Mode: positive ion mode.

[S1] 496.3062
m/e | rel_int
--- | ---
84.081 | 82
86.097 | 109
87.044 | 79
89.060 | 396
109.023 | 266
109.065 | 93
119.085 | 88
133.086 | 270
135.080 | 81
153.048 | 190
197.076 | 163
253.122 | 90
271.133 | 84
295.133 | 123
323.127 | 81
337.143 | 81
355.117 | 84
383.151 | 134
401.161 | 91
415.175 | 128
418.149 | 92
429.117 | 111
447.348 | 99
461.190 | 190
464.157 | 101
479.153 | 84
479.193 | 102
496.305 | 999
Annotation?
Small ions: 135.080 C9H11O+, 133.086 C6H13O3+, 119.085 C9H11+, 109.065 C7H9O+, 89.060 C4H9O2+, 87.044 C4H7O2+, 86.097 C5H12N+, 84.081 C5H10N+. No confident formula. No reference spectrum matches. Retention time: 5.4 min.

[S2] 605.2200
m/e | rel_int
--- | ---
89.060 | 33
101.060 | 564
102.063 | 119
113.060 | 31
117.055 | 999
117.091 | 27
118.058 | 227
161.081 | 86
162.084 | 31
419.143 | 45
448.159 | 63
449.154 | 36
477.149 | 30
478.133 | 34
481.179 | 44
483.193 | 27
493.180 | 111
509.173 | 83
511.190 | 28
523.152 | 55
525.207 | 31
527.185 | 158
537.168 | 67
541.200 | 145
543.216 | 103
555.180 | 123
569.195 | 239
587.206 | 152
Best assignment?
Small ions: 161.081 C7H13O4+, 117.055 C5H9O3+, 101.060 C5H9O2+. Tentative formulas, best first: C35H30FN4O5+ 0.08. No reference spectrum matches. Retention time: 6.5 min.

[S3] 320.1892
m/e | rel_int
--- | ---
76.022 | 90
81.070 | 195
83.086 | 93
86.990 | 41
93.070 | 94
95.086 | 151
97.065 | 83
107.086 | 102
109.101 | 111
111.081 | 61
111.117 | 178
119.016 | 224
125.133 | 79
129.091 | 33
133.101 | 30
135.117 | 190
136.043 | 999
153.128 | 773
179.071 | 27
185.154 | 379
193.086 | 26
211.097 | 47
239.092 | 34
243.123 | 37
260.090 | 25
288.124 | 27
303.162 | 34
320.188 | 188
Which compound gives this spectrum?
Ion C15H30NO4S+, likely [M+H]+ of C15H29NO4S; structure open. (p = 0.83). Retention time: 7.5 min.
Annotated peaks: 320.188: C15H30NO4S+ (precursor) | 185.154: C11H21O2+ (loss of C4H9NO2S) | 153.128: C10H17O+ (loss of C5H13NO3S) | 136.043: C4H10NO2S+ (loss of C11H20O2) | 135.117: C10H15+ (loss of C5H15NO4S) | 125.133: C9H17+ (loss of C6H13NO4S) | 119.016: C4H7O2S+ | 111.117: C8H15+ | 111.081: C7H11O+ | 109.101: C8H13+ | 107.086: C8H11+ | 97.065: C6H9O+ | 95.086: C7H11+ | 93.070: C7H9+ | 86.990: C3H3OS+ | 83.086: C6H11+ | 81.070: C6H9+ | 76.022: C2H6NS+

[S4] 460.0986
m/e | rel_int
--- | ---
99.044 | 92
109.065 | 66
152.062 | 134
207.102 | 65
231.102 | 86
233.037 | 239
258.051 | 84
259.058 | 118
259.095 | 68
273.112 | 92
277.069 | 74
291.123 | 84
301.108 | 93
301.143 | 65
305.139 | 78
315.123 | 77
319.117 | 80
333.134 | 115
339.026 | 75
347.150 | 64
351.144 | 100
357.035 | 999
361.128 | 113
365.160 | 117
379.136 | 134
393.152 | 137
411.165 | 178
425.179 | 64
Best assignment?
Small ions: 109.065 C7H9O+, 99.044 C5H7O2+. Tentative formulas, best first: C16H24NNaO11P+ 0.17. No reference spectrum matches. Retention time: 7.9 min.

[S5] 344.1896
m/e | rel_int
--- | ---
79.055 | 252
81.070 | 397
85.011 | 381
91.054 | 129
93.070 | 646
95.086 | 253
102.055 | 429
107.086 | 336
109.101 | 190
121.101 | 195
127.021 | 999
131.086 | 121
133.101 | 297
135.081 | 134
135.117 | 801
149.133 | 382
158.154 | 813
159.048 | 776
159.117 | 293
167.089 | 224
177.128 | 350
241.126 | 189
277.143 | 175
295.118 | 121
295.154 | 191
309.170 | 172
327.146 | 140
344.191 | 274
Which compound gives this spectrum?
Ion formula probably C17H30NO4S+. (p = 0.56). Retention time: 8.1 min.
Annotated peaks: 344.191: C17H30NO4S+ (precursor) | 241.126: C13H21O2S+ (loss of C4H9NO2) | 177.128: C12H17O+ (loss of C5H13NO3S) | 167.089: C10H15S+ (loss of C7H15NO4) | 159.117: C12H15+ (loss of C5H15NO4S) | 159.048: C7H11O2S+ (loss of C10H19NO2) | 158.154: C9H20NO+ (loss of C8H10O3S) | 149.133: C11H17+ (loss of C6H13NO4S) | 135.117: C10H15+ | 135.081: C9H11O+ | 133.101: C10H13+ | 131.086: C10H11+ | 127.021: C6H7OS+ | 121.101: C9H13+ | 109.101: C8H13+ | 107.086: C8H11+ | 102.055: C4H8NO2+ | 95.086: C7H11+ | 93.070: C7H9+ | 91.054: C7H7+ | 85.011: C4H5S+ | 81.070: C6H9+ | 79.055: C6H7+

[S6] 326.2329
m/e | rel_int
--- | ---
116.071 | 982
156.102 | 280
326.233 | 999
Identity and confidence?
Ion C18H32NO4+, likely [M+H]+ of C18H31NO4; structure open. (p = 0.77). Retention time: 8.3 min.
Annotated peaks: 326.233: C18H32NO4+ (precursor) | 156.102: C8H14NO2+ (loss of C10H18O2) | 116.071: C5H10NO2+

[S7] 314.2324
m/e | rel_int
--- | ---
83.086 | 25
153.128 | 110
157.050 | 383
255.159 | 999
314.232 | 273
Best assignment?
Ion formula probably C17H32NO4+. Likely class: Fatty Acyls. (p = 0.88). Retention time: 8.4 min.
Annotated peaks: 314.232: C17H32NO4+ (precursor) | 255.159: C14H23O4+ (loss of C3H9N) | 157.050: C7H9O4+ (loss of C10H23N) | 153.128: C10H17O+ (loss of C7H15NO3)

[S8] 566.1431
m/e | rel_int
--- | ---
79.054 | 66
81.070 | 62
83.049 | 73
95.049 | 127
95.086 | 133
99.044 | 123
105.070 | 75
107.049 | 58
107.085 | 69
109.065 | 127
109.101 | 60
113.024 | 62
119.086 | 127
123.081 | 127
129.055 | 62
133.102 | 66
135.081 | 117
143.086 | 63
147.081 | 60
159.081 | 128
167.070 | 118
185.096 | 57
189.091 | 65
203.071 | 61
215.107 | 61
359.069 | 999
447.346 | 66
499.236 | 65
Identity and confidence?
Small ions: 143.086 C11H11+, 135.081 C9H11O+, 133.102 C10H13+, 129.055 C6H9O3+, 123.081 C8H11O+, 119.086 C9H11+, 113.024 C5H5O3+, 109.101 C8H13+, 109.065 C7H9O+, 107.085 C8H11+, 107.049 C7H7O+, 105.070 C8H9+, 99.044 C5H7O2+, 95.086 C7H11+, 95.049 C6H7O+, 83.049 C5H7O+, 81.070 C6H9+, 79.054 C6H7+. Tentative formulas, best first: C25H29NO12P+ 0.13; C30H25NNaO9+ 0.09. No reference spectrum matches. Retention time: 8.4 min.

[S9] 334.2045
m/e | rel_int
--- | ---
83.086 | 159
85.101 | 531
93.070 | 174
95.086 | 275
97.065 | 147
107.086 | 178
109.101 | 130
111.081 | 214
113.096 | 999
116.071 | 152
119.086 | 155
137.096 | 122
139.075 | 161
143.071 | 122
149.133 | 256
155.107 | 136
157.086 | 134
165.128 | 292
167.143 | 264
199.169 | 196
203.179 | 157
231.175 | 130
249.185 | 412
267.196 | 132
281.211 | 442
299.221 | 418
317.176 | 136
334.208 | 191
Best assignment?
Small ions: 167.143 C11H19O+, 157.086 C8H13O3+, 155.107 C9H15O2+, 149.133 C11H17+, 143.071 C7H11O3+, 119.086 C9H11+, 116.071 C5H10NO2+, 113.096 C7H13O+, 111.081 C7H11O+, 109.101 C8H13+, 107.086 C8H11+, 97.065 C6H9O+, 95.086 C7H11+, 93.070 C7H9+, 85.101 C6H13+, 83.086 C6H11+. No confident formula. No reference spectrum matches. Retention time: 8.5 min.

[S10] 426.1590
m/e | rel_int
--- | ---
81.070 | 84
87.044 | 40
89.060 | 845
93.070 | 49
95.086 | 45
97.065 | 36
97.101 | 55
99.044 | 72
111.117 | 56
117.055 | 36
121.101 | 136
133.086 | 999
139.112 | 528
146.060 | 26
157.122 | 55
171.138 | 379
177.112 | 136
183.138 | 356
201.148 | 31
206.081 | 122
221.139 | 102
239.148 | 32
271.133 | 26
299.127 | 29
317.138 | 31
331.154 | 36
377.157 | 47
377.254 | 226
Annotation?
Tentative formulas, best first: C20H28NO7S+ 0.56. If C20H28NO7S+: fragment formulas: 221.139 C10H21O5+, 206.081 C11H12NO3+, 183.138 C11H19O2+, 177.112 C8H17O4+, 171.138 C10H19O2+, 157.122 C9H17O2+, 139.112 C9H15O+, 133.086 C6H13O3+, 121.101 C9H13+, 111.117 C8H15+, 99.044 C5H7O2+, 97.101 C7H13+, 95.086 C7H11+, 93.070 C7H9+, 89.060 C4H9O2+, 87.044 C4H7O2+, 81.070 C6H9+. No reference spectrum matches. Retention time: 8.6 min.

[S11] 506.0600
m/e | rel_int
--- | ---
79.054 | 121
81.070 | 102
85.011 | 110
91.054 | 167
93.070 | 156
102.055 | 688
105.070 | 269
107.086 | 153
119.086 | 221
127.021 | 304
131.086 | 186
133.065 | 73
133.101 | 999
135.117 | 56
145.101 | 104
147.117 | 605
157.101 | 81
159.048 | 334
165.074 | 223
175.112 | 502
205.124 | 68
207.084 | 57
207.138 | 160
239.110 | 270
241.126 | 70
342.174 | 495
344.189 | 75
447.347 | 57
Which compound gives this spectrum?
Small ions: 157.101 C12H13+, 147.117 C11H15+, 145.101 C11H13+, 135.117 C10H15+, 133.101 C10H13+, 131.086 C10H11+, 119.086 C9H11+, 107.086 C8H11+, 105.070 C8H9+, 102.055 C4H8NO2+, 93.070 C7H9+, 91.054 C7H7+, 81.070 C6H9+, 79.054 C6H7+. Tentative formulas, best first: C18H20NO14S+ 0.18. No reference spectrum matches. Retention time: 8.9 min.

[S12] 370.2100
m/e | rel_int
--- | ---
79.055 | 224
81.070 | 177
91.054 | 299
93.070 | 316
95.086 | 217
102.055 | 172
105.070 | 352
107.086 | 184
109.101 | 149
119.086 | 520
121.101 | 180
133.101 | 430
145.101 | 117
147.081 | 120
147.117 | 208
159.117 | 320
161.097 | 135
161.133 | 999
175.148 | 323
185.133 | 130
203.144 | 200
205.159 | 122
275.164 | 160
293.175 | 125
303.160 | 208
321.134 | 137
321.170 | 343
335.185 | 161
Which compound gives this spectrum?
Small ions: 161.133 C12H17+, 159.117 C12H15+, 147.117 C11H15+, 145.101 C11H13+, 133.101 C10H13+, 121.101 C9H13+, 119.086 C9H11+, 109.101 C8H13+, 107.086 C8H11+, 105.070 C8H9+, 102.055 C4H8NO2+, 95.086 C7H11+, 93.070 C7H9+, 91.054 C7H7+, 81.070 C6H9+, 79.055 C6H7+. No confident formula. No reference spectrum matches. Retention time: 8.9 min.

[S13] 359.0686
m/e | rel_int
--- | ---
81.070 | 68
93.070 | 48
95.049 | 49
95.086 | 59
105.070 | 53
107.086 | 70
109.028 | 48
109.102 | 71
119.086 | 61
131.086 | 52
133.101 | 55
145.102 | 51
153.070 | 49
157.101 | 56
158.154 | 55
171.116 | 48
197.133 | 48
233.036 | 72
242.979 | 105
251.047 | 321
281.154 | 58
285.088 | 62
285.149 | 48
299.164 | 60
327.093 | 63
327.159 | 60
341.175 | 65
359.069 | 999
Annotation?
Small ions: 158.154 C9H20NO+, 157.101 C12H13+, 153.070 C12H9+, 145.102 C11H13+, 133.101 C10H13+, 131.086 C10H11+, 119.086 C9H11+, 109.102 C8H13+, 109.028 C6H5O2+, 107.086 C8H11+, 105.070 C8H9+, 95.086 C7H11+, 95.049 C6H7O+, 93.070 C7H9+, 81.070 C6H9+. No confident formula. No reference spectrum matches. Retention time: 9.1 min.

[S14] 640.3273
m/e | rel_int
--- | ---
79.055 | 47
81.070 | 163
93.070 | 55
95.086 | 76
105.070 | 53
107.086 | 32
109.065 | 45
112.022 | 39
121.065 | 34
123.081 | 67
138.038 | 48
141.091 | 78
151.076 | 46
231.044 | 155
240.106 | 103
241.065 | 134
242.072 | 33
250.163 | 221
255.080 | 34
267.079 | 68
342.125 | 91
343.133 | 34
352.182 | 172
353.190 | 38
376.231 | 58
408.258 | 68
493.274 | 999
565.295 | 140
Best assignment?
Losses from the precursor: C2H5NO2 to 565.295. Small ions: 141.091 C8H13O2+, 123.081 C8H11O+, 105.070 C8H9+, 95.086 C7H11+, 93.070 C7H9+, 81.070 C6H9+. Tentative formulas, best first: C31H50N3O9S+ 0.35. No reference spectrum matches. Retention time: 9.3 min.

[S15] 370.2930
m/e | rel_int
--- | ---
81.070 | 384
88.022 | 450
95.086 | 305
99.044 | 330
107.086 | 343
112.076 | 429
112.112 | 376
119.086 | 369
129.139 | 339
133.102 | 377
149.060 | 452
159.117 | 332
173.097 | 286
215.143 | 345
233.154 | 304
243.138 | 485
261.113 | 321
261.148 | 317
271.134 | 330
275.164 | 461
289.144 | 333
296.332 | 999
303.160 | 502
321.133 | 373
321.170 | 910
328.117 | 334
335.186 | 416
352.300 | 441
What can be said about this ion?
The ion is C19H41NNaO4+. Another ion of the same compound would help confirm this. Retention time: 9.4 min.

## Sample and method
Source given for the study: environmental samples
Mass spectrometer: Q Exactive
Preparation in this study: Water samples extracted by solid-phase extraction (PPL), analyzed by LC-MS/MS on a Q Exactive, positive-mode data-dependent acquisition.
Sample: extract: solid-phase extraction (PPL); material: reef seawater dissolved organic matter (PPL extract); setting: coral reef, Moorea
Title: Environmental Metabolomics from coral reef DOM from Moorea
